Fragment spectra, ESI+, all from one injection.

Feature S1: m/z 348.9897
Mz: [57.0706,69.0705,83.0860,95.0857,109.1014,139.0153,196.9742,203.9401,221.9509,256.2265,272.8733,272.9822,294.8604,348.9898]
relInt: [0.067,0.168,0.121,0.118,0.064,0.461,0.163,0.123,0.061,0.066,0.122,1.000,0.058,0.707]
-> Likely Tris(1-chloro-2-propyl)phosphate, CC(CCl)OP(=O)(OC(C)CCl)OC(C)CCl or a close isomer (C9H18Cl3O4P, [M+Na]+). Confidence 0.77. RT = 2728 s.
Fragment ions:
57.0706: C4H9+
69.0705: C5H9+
83.0860: C6H11+
95.0857: C7H11+
109.1014: C8H13+
348.9898: precursor
Candidates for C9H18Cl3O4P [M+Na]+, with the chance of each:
30% Tris(1-chloro-2-propyl)phosphate, CC(CCl)OP(=O)(OC(C)CCl)OC(C)CCl
5% Tris(3-chloropropyl) phosphate, O=P(OCCCCl)(OCCCCl)OCCCCl
4% bis(1-chloropropan-2-yl) 2-chloropropyl phosphate, CC(Cl)COP(=O)(OC(C)CCl)OC(C)CCl
3% Tris(2-chloropropyl) phosphate, CC(Cl)COP(=O)(OCC(C)Cl)OCC(C)Cl
58% other

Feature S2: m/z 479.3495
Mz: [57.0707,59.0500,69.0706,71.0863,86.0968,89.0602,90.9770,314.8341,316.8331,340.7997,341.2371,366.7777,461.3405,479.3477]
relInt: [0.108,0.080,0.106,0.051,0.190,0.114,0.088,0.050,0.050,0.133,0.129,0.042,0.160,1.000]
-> Precursor loses H2O to 461.3405. Small ions: 89.0602 C4H9O2+, 86.0968 C5H12N+, 69.0706 C5H9+. Possible markers: 89.0602 (polyethylene glycol unit), 86.0968 (leucine or isoleucine immonium). No confident formula. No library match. RT = 2726 s

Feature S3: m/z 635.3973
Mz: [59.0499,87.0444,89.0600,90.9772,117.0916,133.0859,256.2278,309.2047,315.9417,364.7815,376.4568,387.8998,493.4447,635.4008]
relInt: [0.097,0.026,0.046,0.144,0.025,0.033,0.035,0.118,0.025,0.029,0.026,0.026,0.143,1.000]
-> Small ions: 133.0859 C6H13O3+, 117.0916 C6H13O2+, 89.0600 C4H9O2+, 87.0444 C4H7O2+. Possible markers: 133.0859 (polyethylene glycol unit), 89.0600 (polyethylene glycol unit). No confident formula. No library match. RT = 2725 s

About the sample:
Source: Bathymodiolus brooksi
Acquired on: Q Exactive
Preparation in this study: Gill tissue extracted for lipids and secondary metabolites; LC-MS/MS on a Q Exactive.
Run details: material: gill tissue
Title: Bathymodiolus comp
Keywords: metabolomics
Repository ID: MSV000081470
